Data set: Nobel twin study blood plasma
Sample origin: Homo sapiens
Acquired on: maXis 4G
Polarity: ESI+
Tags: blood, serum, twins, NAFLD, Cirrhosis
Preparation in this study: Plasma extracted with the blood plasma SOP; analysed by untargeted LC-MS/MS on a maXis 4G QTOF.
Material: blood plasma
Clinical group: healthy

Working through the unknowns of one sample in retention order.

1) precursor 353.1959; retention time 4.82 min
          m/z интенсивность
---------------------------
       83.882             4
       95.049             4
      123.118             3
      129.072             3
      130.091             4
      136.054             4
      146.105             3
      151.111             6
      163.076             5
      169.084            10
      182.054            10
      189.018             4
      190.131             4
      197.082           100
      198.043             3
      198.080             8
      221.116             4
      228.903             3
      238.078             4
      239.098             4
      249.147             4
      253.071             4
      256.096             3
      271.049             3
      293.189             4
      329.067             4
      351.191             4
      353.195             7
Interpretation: Ion formula probably C19H29O6+.
Annotated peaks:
  163.076 = C10H11O2+ (C9H18O4 lost)
  197.082 = C10H13O4+ (C9H16O2 lost)
Chance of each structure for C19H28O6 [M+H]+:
  COC1=C(OC)C(=O)C(CCCCCCCCCC(=O)O)=C(C)C1=O (0.14)
  not listed (0.86)

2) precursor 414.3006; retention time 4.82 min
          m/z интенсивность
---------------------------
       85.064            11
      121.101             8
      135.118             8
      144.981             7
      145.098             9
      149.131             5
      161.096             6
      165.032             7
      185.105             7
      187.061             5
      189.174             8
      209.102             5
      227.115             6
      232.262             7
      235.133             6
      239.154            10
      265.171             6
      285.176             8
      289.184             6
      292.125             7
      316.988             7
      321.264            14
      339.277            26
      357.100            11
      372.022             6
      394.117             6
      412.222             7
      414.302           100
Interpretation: Ion formula probably C26H40NO3+.

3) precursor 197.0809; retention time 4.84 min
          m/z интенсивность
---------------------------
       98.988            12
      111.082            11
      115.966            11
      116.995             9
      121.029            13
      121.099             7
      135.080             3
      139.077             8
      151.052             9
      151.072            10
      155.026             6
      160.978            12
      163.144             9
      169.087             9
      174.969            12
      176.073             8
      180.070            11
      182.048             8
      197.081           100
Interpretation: Ion C10H13O4+, likely [M+H]+ of C10H12O4; structure open.

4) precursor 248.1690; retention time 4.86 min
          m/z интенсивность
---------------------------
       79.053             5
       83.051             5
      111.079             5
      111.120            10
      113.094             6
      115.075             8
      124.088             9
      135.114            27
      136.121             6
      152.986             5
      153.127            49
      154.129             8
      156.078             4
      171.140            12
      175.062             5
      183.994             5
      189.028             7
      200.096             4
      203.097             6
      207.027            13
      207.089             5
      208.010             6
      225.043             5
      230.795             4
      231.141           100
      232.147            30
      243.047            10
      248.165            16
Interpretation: Ion formula probably C12H26NO2S+. A better scan would help confirm this.
Annotated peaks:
  115.075 = C6H11O2+ (C6H15NS lost)
  153.127 = C10H17O+ (C2H9NOS lost)
  231.141 = C12H23O2S+ (NH3 lost)
  248.165 = C12H26NO2S+ (precursor)

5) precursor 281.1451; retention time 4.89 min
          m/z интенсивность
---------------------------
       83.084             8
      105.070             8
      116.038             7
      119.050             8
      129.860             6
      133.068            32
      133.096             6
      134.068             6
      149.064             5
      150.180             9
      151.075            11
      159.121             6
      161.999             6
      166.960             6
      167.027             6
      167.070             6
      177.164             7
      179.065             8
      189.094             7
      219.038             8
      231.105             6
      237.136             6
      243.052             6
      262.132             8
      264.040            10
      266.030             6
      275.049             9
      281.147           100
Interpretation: Formula: undetermined. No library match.

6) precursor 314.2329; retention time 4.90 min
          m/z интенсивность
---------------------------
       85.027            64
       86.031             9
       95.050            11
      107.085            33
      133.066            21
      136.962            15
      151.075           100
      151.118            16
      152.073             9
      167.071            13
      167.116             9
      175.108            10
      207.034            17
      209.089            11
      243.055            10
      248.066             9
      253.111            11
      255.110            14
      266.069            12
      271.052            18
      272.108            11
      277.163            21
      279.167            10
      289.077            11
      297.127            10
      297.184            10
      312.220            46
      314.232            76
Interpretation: Ion formula probably C17H32NO4+.

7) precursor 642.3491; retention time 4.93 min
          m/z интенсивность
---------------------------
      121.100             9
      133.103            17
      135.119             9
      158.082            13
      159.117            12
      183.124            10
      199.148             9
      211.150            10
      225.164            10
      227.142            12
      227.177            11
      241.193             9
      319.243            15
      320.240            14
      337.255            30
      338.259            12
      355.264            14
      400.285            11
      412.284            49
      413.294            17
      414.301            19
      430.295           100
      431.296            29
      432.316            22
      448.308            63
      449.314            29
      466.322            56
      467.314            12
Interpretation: Ion C32H52NO12+, likely [M+H]+ of C32H51NO12; structure open. Class: Steroids and steroid derivatives.
Annotated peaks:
  158.082 = C7H12NO3+
  159.117 = C12H15+
  199.148 = C15H19+
  225.164 = C17H21+
  319.243 = C24H31+
  355.264 = C24H35O2+
  400.285 = C25H38NO3+
  412.284 = C26H38NO3+
  413.294 = C26H39NO3+•
  414.301 = C26H40NO3+
  430.295 = C26H40NO4+
  448.308 = C26H42NO5+ (C6H10O7 lost)
Chance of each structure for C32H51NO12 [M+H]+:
  CC(CCC(=O)NCC(=O)O)C1CCC2C3C(O)CC4CC(OC5OC(C(=O)O)C(O)C(O)C5O)CCC4(C)C3CC(O)C12C (0.38)
  CC(CCC(=O)NCC(=O)O)C1CCC2C3CCC4CC(OC5OC(C(=O)O)C(O)C(O)C5O)CC(O)C4(C)C3CC(O)C12C (0.08)
  not listed (0.54)

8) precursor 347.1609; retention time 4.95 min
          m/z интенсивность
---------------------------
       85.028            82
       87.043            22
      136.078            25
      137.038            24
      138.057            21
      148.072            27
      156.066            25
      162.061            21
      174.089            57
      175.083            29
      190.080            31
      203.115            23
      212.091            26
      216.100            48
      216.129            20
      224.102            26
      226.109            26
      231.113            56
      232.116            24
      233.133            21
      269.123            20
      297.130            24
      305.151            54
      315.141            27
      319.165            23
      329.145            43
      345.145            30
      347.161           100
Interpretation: Ion formula probably C18H23N2O5+. A better scan would help confirm this.

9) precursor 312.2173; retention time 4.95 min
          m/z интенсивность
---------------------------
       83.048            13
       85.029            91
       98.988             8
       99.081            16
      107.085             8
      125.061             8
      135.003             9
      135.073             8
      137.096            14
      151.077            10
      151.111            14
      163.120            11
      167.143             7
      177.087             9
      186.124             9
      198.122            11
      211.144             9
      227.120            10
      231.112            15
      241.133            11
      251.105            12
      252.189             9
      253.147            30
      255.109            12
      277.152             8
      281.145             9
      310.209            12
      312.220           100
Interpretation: Small ions: 167.143 C11H19O+, 125.061 C7H9O2+, 107.085 C8H11+. Formula: undetermined. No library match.

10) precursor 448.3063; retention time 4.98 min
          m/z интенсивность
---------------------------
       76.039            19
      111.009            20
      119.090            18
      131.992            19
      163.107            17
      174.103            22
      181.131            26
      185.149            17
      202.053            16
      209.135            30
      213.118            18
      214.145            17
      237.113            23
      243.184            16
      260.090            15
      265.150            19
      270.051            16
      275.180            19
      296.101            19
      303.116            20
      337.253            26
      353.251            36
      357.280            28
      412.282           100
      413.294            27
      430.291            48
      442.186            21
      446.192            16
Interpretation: Ion formula probably C26H42NO5+. May be an in-source fragment. Much of the strong signal is not assigned to this ion.

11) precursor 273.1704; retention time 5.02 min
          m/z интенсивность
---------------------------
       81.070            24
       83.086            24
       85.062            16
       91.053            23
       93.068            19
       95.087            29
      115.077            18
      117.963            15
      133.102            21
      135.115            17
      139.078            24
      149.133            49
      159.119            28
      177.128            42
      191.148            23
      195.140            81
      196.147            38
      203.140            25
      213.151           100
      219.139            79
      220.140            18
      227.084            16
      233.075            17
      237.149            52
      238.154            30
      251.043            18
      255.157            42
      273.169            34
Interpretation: Ion formula probably C14H25O5+. Much of the strong signal is not assigned to this ion.

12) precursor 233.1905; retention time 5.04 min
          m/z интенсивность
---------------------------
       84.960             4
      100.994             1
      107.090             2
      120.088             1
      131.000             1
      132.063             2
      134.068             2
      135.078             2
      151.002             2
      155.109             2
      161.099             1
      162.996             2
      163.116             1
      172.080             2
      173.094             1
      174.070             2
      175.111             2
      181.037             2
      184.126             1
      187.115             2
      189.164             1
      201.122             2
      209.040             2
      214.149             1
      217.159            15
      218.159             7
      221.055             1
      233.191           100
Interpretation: Ion formula probably C16H25O+. A better scan would help confirm this.

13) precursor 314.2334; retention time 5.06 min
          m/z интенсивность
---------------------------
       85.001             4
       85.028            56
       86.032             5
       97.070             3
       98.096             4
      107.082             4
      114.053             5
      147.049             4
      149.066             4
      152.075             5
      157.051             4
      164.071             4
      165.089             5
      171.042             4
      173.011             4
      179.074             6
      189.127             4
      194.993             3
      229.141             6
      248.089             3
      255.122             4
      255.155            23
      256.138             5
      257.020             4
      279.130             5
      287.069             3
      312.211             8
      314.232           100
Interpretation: Ion formula probably C17H32NO4+.
Annotated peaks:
  85.028 = C4H5O2+
  98.096 = C6H12N+
  164.071 = C9H10NO2+ (C8H22O2 lost)
  314.232 = C17H32NO4+ (precursor)

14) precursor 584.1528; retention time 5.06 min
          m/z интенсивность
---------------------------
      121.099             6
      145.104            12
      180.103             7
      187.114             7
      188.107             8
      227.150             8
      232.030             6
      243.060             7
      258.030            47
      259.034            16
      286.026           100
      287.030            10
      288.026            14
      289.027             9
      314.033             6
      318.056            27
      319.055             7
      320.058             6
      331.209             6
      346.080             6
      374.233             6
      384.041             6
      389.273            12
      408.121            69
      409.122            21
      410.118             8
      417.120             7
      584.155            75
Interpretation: Ion C26H31ClNO12+, likely [M+H]+ of C26H30ClNO12; structure open. Class: Organooxygen compounds. A better scan would help confirm this.
Annotated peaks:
  188.107 = C12H14NO+
  232.030 = C4H10NO10+
  258.030 = C11H11ClO5+•
  286.026 = C15H9ClNO3+
  289.027 = C15H10ClO4+
  408.121 = C20H23ClNO6+ (C6H8O6 lost)
  417.120 = C21H21O9+ (C5H10ClNO3 lost)
  584.155 = C26H31ClNO12+ (precursor)

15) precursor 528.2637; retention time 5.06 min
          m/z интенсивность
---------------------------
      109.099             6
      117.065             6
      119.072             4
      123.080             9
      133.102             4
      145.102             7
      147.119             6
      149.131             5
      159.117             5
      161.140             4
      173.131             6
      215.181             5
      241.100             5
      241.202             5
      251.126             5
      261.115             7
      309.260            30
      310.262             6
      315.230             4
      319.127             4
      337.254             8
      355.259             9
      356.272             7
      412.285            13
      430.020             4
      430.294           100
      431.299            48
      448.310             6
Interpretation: Ion formula probably C26H42NO8S+.

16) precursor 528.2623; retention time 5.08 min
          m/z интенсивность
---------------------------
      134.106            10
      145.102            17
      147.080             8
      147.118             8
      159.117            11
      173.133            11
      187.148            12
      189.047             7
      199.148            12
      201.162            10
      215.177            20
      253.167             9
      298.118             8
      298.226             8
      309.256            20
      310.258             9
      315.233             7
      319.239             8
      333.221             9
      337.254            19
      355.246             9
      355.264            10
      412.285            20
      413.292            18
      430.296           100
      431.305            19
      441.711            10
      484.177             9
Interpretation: Ion formula probably C26H42NO8S+.
Annotated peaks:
  145.102 = C11H13+
  147.080 = C10H11O+
  147.118 = C11H15+
  159.117 = C12H15+
  173.133 = C13H17+
  187.148 = C14H19+
  199.148 = C15H19+
  315.233 = C21H31O2+
  333.221 = C24H29O+ (C2H13NO7S lost)
  337.254 = C24H33O+ (C2H9NO7S lost)
  355.246 = C24H35S+ (C2H7NO8 lost)
  355.264 = C24H35O2+ (C2H7NO6S lost)
  430.296 = C26H40NO4+ (H2O4S lost)
  431.305 = C26H41NO4+•

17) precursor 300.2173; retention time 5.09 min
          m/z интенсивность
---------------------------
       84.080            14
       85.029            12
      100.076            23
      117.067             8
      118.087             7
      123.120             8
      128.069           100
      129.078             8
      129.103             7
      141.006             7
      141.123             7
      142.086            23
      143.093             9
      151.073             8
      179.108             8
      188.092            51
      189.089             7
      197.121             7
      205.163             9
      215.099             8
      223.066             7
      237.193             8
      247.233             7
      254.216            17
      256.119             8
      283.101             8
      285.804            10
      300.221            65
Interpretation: Small ions: 118.087 C5H12NO2+, 100.076 C5H10NO+, 85.029 C4H5O2+. Formula: undetermined. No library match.

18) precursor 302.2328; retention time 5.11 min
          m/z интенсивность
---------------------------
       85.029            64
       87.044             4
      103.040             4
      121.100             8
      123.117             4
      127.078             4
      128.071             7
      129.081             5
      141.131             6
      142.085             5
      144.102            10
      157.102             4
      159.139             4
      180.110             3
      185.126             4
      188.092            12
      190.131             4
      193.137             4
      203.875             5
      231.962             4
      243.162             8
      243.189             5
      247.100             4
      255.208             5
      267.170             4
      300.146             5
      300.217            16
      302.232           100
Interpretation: A weak lead: CAR 9:0, C16H31NO4, [M+H]+.
Annotated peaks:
  85.029 = C4H5O2+
  87.044 = C4H7O2+
  103.040 = C4H7O3+ (C12H25NO lost)
  123.117 = C9H15+ (C7H17NO4 lost)
  128.071 = C6H10NO2+ (C10H22O2 lost)
  144.102 = C7H14NO2+ (C9H18O2 lost)
  157.102 = C12H13+ (C4H19NO4 lost)
  159.139 = C9H19O2+ (C7H13NO2 lost)
  188.092 = C8H14NO4+ (C8H18 lost)
  302.232 = C16H32NO4+ (precursor)

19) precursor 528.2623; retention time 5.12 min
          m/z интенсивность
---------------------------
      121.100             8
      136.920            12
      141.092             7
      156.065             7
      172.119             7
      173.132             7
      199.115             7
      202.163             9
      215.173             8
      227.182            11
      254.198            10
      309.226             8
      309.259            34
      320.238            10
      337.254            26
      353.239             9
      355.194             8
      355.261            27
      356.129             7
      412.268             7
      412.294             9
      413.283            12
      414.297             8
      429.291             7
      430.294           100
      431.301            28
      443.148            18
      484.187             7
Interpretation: Ion C26H42NO8S+, likely [M+H]+ of C26H41NO8S; structure open.
